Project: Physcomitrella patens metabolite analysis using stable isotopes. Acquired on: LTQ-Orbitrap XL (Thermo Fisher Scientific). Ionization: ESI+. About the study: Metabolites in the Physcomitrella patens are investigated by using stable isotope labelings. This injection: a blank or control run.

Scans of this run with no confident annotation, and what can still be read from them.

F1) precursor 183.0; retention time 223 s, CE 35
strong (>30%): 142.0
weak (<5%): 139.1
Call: Reads as inorganic or metal-containing ion. A better scan would help confirm this.

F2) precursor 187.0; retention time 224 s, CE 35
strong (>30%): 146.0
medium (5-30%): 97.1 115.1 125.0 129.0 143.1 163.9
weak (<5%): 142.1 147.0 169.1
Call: Reads as inorganic or metal-containing ion. A better scan would help confirm this.

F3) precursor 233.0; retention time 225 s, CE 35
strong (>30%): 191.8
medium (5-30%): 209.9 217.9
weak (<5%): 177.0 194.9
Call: Reads as inorganic or metal-containing ion.

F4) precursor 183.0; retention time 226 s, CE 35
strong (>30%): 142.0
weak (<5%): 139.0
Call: Reads as inorganic or metal-containing ion. A better scan would help confirm this.

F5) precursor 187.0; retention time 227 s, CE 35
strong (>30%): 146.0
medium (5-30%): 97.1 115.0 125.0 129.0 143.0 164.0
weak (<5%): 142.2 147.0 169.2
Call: Reads as inorganic or metal-containing ion. A better scan would help confirm this.

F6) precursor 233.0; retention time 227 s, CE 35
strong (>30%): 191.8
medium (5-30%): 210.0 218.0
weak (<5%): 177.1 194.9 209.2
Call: Reads as inorganic or metal-containing ion.

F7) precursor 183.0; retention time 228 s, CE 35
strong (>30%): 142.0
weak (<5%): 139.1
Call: Reads as inorganic or metal-containing ion.

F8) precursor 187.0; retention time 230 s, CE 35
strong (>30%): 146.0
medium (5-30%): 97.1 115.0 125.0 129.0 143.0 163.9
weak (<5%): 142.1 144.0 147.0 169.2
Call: Reads as inorganic or metal-containing ion. A better scan would help confirm this.

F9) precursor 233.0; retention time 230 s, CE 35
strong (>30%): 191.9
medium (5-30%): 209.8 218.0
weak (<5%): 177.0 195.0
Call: Reads as inorganic or metal-containing ion. A better scan would help confirm this.

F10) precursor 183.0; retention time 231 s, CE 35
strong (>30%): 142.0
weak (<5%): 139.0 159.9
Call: Reads as inorganic or metal-containing ion.

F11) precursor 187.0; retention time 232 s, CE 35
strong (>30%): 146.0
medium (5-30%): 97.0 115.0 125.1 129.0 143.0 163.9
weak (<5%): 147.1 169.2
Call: Reads as inorganic or metal-containing ion. A better scan would help confirm this.

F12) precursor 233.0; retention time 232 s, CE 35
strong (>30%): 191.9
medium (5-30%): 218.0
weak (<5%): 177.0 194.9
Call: Reads as inorganic or metal-containing ion.

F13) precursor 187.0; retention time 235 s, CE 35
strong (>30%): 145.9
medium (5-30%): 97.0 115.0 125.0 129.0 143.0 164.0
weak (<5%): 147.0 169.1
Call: Reads as inorganic or metal-containing ion. A better scan would help confirm this.

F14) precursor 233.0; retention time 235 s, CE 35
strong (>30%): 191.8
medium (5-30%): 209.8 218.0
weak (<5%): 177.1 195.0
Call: Reads as inorganic or metal-containing ion. A better scan would help confirm this.

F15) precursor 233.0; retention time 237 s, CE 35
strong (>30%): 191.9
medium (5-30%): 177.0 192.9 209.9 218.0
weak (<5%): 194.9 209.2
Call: Reads as inorganic or metal-containing ion.

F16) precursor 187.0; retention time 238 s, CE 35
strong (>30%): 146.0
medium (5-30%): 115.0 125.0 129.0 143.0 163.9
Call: Reads as inorganic or metal-containing ion.

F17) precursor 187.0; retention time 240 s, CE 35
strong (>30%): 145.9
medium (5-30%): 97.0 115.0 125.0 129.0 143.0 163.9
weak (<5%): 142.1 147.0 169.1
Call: Reads as inorganic or metal-containing ion. A better scan would help confirm this.

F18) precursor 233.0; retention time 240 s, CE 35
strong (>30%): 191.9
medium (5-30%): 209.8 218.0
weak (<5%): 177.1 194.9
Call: Reads as inorganic or metal-containing ion.

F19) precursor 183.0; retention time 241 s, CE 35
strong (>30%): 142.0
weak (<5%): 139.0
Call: Reads as inorganic or metal-containing ion.

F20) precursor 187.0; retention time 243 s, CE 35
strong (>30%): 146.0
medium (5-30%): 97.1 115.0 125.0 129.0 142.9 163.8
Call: Reads as inorganic or metal-containing ion. A better scan would help confirm this.

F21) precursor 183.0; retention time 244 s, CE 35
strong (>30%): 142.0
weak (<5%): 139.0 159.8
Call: Reads as inorganic or metal-containing ion. A better scan would help confirm this.

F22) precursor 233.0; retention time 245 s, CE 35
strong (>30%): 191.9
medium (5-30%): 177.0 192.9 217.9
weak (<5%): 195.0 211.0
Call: Reads as inorganic or metal-containing ion. A better scan would help confirm this.
